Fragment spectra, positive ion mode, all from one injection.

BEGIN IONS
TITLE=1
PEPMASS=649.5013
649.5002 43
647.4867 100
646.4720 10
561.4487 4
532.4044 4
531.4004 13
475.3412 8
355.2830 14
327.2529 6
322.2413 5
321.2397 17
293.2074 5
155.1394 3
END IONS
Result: Candidate ion formulas, none certain: C39H69O7+ (90% of fragment height). If right, neutral C39H68O7, [M+H]+. Under C39H69O7+: assigned ions: 531.4004 C33H55O5+, 475.3412 C29H47O5+, 355.2830 C21H39O4+, 327.2529 C19H35O4+, 321.2397 C20H33O3+, 293.2074 C18H29O3+. tR 662 s.

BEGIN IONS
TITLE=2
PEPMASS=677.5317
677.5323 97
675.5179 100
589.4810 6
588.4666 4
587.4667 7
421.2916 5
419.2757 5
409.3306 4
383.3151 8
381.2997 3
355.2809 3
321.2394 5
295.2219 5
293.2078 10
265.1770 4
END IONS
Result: Tentative composition C39H74NaO7+. tR 701 s.

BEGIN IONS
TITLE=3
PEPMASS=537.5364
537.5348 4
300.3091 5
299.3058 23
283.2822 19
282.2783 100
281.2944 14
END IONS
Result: Tentatively N-[2-(hexadecanoylamino)ethyl]hexadecanamide, CCCCCCCCCCCCCCCC(=O)NCCNC(=O)CCCCCCCCCCCCCCC or a related isomer (C34H68N2O2, [M+H]+). Class: Fatty Acyls. tR 719 s.
Structure candidates for C34H68N2O2 [M+H]+, most likely first: N-[2-(hexadecanoylamino)ethyl]hexadecanamide, CCCCCCCCCCCCCCCC(=O)NCCNC(=O)CCCCCCCCCCCCCCC 0.68 | other 0.32
Fragment ions: 537.5348 C34H69N2O2+ (precursor) | 299.3058 C18H39N2O+ | 282.2783 C18H36NO+ | 281.2944 C18H37N2+

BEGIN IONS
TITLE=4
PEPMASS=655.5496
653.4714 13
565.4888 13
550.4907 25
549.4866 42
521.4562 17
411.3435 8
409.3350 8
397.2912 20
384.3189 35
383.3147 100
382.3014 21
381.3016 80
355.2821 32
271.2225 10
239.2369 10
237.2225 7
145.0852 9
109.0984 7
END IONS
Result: Tentative composition C39H75O7+. tR 698 s.
Fragment ions: 565.4888 C39H65O2+ loss of H10O5 | 549.4866 C35H65O4+ loss of C4H10O3 | 521.4562 C33H61O4+ loss of C6H14O3 | 411.3435 C25H47O4+ | 397.2912 C23H41O5+ | 383.3147 C23H43O4+ | 355.2821 C21H39O4+ | 271.2225 C16H31O3+ | 239.2369 C16H31O+ | 145.0852 C7H13O3+

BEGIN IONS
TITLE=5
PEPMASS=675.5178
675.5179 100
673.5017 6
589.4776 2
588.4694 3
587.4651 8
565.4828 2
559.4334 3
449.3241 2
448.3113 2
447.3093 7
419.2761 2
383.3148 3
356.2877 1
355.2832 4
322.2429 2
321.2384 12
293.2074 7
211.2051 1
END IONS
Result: Tentative composition C39H72NaO7+. tR 694 s.
Fragment ions: 675.5179 C39H72NaO7+ (precursor) | 565.4828 C35H65O5+ loss of C4H7NaO2 | 559.4334 C33H60NaO5+ loss of C6H12O2 | 419.2761 C23H40NaO5+ | 383.3148 C23H43O4+ | 355.2832 C21H39O4+ | 211.2051 C14H27O+

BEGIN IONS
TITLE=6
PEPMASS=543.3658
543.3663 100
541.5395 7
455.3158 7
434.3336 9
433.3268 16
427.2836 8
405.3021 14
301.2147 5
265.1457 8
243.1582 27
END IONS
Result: Tentative composition C31H52NaO6+. tR 610 s.
Fragment ions: 543.3663 C31H52NaO6+ (precursor) | 455.3158 C29H43O4+ loss of C2H9NaO2 | 301.2147 C20H29O2+ | 243.1582 C13H23O4+

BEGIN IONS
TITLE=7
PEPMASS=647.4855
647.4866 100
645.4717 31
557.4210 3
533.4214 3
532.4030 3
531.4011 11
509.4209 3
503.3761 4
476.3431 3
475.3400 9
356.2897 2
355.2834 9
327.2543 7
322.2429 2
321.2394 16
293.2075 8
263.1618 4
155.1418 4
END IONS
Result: Tentative composition C37H68NaO7+. A better scan would help confirm this. tR 663 s.
Fragment ions: 647.4866 C37H68NaO7+ (precursor) | 531.4011 C31H56NaO5+ loss of C6H12O2 | 475.3400 C27H48NaO5+ loss of C10H20O2 | 355.2834 C21H39O4+ | 155.1418 C10H19O+

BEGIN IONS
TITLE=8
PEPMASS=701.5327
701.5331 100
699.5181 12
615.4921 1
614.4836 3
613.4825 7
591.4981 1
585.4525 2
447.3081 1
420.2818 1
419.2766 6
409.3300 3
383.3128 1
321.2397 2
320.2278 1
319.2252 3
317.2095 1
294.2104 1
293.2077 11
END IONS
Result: Tentative composition C41H74NaO7+. Class: Glycerolipids. tR 697 s.
Fragment ions: 701.5331 C41H74NaO7+ (precursor) | 613.4825 C39H65O5+ loss of C2H9NaO2 | 591.4981 C37H67O5+ loss of C4H7NaO2 | 409.3300 C25H45O4+ | 319.2252 C20H31O3+ | 317.2095 C20H29O3+

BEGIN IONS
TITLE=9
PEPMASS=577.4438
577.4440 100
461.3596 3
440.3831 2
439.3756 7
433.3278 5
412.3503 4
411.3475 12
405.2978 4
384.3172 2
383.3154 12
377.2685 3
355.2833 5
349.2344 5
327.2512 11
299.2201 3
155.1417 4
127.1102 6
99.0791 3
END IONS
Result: Ion formula C33H62NaO6+; adduct and structure open. Class: Glycerolipids. A better scan would help confirm this. tR 701 s.
Fragment ions: 577.4440 C33H62NaO6+ (precursor) | 461.3596 C27H50NaO4+ loss of C6H12O2 | 433.3278 C25H46NaO4+ loss of C8H16O2 | 405.2978 C23H42NaO4+ loss of C10H20O2 | 383.3154 C23H43O4+ loss of C10H19NaO2 | 355.2833 C21H39O4+ | 349.2344 C19H34NaO4+ | 327.2512 C19H35O4+ | 299.2201 C17H31O4+ | 155.1417 C10H19O+ | 127.1102 C8H15O+ | 99.0791 C6H11O+

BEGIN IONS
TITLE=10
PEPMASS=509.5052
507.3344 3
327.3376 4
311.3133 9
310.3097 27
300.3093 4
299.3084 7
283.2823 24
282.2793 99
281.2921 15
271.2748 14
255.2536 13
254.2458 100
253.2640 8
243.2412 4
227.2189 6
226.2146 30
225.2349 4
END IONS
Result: Tentatively N-[2-(tetradecanoylamino)ethyl]hexadecanamide, CCCCCCCCCCCCCCCC(=O)NCCNC(=O)CCCCCCCCCCCCC or a related isomer (C32H64N2O2, [M+H]+). Class: Fatty Acyls. tR 670 s.
Structure candidates for C32H64N2O2 [M+H]+, most likely first: N-[2-(tetradecanoylamino)ethyl]hexadecanamide, CCCCCCCCCCCCCCCC(=O)NCCNC(=O)CCCCCCCCCCCCC 0.50 | other 0.50
Fragment ions: 310.3097 C20H40NO+ loss of C12H25NO | 282.2793 C18H36NO+ | 281.2921 C18H37N2+ | 254.2458 C16H32NO+ | 253.2640 C16H33N2+ | 243.2412 C14H31N2O+ | 226.2146 C14H28NO+

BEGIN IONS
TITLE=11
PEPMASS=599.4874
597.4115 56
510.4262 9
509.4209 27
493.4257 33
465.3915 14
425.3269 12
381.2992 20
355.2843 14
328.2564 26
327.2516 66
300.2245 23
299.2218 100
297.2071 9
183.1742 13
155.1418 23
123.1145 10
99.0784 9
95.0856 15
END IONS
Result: Low-mass fragments fit 95.0856 C7H11+. tR 641 s.

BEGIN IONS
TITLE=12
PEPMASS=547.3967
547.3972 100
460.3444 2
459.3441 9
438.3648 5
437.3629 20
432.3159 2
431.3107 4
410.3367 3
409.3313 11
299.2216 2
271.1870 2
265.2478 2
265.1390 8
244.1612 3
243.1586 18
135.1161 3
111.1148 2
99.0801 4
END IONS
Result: Tentative composition C31H56NaO6+. tR 651 s.
Fragment ions: 547.3972 C31H56NaO6+ (precursor) | 437.3629 C27H49O4+ loss of C4H7NaO2 | 431.3107 C25H44NaO4+ loss of C6H12O2 | 409.3313 C25H45O4+ loss of C6H11NaO2 | 299.2216 C17H31O4+ | 265.2478 C16H34NaO+ | 243.1586 C13H23O4+ | 135.1161 C10H15+ | 111.1148 C8H15+ | 99.0801 C6H11O+

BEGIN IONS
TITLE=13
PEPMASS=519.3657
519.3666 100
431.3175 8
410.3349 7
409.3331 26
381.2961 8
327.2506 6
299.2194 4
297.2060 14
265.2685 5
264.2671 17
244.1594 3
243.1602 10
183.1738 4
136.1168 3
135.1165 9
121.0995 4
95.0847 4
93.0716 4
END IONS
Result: Ion formula C29H52NaO6+; adduct and structure open. tR 625 s.

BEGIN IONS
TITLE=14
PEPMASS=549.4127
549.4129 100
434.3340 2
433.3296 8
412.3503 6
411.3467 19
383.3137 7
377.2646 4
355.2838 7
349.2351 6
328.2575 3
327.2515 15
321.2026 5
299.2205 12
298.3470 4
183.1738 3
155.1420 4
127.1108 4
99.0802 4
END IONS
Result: Tentative composition C31H58NaO6+. tR 671 s.
Fragment ions: 549.4129 C31H58NaO6+ (precursor) | 411.3467 C25H47O4+ loss of C6H11NaO2 | 377.2646 C21H38NaO4+ loss of C10H20O2 | 355.2838 C21H39O4+ loss of C10H19NaO2 | 349.2351 C19H34NaO4+ | 327.2515 C19H35O4+ | 321.2026 C17H30NaO4+ | 299.2205 C17H31O4+ | 183.1738 C12H23O+ | 155.1420 C10H19O+ | 127.1108 C8H15O+ | 99.0802 C6H11O+

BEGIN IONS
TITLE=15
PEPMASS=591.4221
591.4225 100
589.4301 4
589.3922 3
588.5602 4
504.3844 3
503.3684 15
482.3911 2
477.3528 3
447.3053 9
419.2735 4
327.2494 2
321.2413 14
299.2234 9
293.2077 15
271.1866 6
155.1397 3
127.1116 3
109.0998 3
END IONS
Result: Ion C33H60NaO7+, likely [M+Na]+ of C33H60O7; structure open. tR 615 s.
Fragment ions: 591.4225 C33H60NaO7+ (precursor) | 447.3053 C25H44NaO5+ loss of C8H16O2 | 419.2735 C23H40NaO5+ loss of C10H20O2 | 321.2413 C20H33O3+ | 127.1116 C8H15O+ | 109.0998 C8H13+

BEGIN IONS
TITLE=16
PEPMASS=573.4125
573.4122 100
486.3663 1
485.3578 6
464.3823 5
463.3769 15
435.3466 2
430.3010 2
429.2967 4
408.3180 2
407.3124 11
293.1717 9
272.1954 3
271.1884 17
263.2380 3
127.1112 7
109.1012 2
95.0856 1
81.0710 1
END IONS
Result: Tentative composition C33H58NaO6+. tR 655 s.
Fragment ions: 573.4122 C33H58NaO6+ (precursor) | 463.3769 C29H51O4+ loss of C4H7NaO2 | 435.3466 C27H47O4+ loss of C6H11NaO2 | 429.2967 C25H42NaO4+ loss of C8H16O2 | 271.1884 C15H27O4+ | 127.1112 C8H15O+ | 109.1012 C8H13+ | 95.0856 C7H11+

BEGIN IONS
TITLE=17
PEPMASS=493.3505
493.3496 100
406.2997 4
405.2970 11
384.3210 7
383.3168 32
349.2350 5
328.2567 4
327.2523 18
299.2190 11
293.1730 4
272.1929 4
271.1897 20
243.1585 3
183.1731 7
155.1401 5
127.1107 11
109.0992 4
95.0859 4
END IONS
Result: Ion formula C27H50NaO6+; adduct and structure open. Class: Glycerolipids. tR 620 s.
Fragment ions: 493.3496 C27H50NaO6+ (precursor) | 349.2350 C19H34NaO4+ loss of C8H16O2 | 327.2523 C19H35O4+ loss of C8H15NaO2 | 271.1897 C15H27O4+ | 243.1585 C13H23O4+ | 183.1731 C12H23O+ | 127.1107 C8H15O+ | 95.0859 C7H11+

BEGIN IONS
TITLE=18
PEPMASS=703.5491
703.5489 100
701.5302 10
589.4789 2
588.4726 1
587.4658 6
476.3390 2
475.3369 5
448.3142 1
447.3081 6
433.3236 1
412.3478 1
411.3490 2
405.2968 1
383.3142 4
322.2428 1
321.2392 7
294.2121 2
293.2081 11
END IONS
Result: Tentative composition C41H76NaO7+. tR 725 s.
Fragment ions: 703.5489 C41H76NaO7+ (precursor) | 475.3369 C27H48NaO5+ | 447.3081 C25H44NaO5+ | 433.3236 C25H46NaO4+ | 383.3142 C23H43O4+

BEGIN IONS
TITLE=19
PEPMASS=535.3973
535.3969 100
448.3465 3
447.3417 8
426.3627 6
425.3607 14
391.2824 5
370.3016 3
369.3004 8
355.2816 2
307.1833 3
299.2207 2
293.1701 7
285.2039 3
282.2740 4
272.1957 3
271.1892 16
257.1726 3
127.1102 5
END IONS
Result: Tentative composition C30H56NaO6+. tR 661 s.
Fragment ions: 535.3969 C30H56NaO6+ (precursor) | 369.3004 C22H41O4+ loss of C8H15NaO2 | 307.1833 C16H28NaO4+ | 299.2207 C17H31O4+ | 271.1892 C15H27O4+ | 127.1102 C8H15O+

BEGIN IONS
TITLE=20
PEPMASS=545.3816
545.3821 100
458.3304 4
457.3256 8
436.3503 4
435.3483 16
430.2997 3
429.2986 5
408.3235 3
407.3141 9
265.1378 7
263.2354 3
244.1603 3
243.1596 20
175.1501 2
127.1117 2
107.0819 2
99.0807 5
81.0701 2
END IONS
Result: Low-mass fragments fit 127.1117 C8H15O+, 99.0807 C6H11O+, 81.0701 C6H9+. tR 630 s.

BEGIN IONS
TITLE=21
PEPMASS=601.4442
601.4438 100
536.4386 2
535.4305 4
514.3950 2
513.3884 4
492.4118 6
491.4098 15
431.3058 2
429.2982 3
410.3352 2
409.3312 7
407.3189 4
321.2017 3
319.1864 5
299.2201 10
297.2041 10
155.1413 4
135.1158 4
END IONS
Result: Tentative composition C35H62NaO6+. tR 682 s.
Fragment ions: 601.4438 C35H62NaO6+ (precursor) | 491.4098 C31H55O4+ loss of C4H7NaO2 | 431.3058 C25H44NaO4+ loss of C10H18O2 | 409.3312 C25H45O4+ loss of C10H17NaO2 | 299.2201 C17H31O4+ | 297.2041 C17H29O4+ | 155.1413 C10H19O+ | 135.1158 C10H15+

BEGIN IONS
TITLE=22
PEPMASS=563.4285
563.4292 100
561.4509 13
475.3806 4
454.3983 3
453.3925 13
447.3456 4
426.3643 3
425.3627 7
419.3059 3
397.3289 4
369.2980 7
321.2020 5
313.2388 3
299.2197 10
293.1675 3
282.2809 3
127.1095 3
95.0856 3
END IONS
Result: Tentative composition C32H60NaO6+. tR 686 s.
Fragment ions: 563.4292 C32H60NaO6+ (precursor) | 453.3925 C28H53O4+ loss of C4H7NaO2 | 425.3627 C26H49O4+ loss of C6H11NaO2 | 419.3059 C24H44NaO4+ loss of C8H16O2 | 321.2020 C17H30NaO4+ | 293.1675 C15H26NaO4+ | 127.1095 C8H15O+ | 95.0856 C7H11+

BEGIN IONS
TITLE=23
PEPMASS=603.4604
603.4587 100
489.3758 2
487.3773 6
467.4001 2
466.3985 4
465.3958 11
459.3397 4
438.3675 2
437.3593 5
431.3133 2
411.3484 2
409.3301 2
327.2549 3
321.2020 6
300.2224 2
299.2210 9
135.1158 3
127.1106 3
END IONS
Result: Ion formula C35H64NaO6+; adduct and structure open. Class: Glycerolipids. tR 704 s.
Fragment ions: 603.4587 C35H64NaO6+ (precursor) | 459.3397 C27H48NaO4+ loss of C8H16O2 | 431.3133 C25H44NaO4+ loss of C10H20O2 | 409.3301 C25H45O4+ loss of C10H19NaO2 | 299.2210 C17H31O4+ | 135.1158 C10H15+ | 127.1106 C8H15O+

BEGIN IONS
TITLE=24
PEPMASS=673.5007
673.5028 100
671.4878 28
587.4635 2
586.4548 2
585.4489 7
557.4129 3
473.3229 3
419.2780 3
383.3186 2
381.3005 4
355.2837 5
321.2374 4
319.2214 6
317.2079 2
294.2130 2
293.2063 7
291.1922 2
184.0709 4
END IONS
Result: Tentative composition C39H70NaO7+. A better scan would help confirm this. tR 670 s.
Fragment ions: 673.5028 C39H70NaO7+ (precursor) | 557.4129 C33H58NaO5+ loss of C6H12O2 | 473.3229 C27H46NaO5+ | 419.2780 C25H39O5+ | 355.2837 C21H39O4+

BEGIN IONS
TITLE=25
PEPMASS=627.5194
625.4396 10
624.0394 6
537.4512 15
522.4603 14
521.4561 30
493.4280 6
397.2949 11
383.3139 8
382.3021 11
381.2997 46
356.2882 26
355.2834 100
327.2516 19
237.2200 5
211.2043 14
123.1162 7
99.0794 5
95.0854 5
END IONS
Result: Low-mass fragments fit 123.1162 C9H15+, 95.0854 C7H11+. Candidate ion formulas, none certain: C37H71O7+ (89% of fragment height). tR 668 s.

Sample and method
Source given for the study: food metagenome
Mass spectrometer: maXis
Method: C18 reverse phase UHPLC, maXis Impact HD, ESI positive, LC-MS/MS
Material: Parmiggiano Reggiano DOP
Extract: ethanol-water (19:1)
Project: GFOP - Food - Italy - Italy plate1
Keywords: food, Italy
Accession: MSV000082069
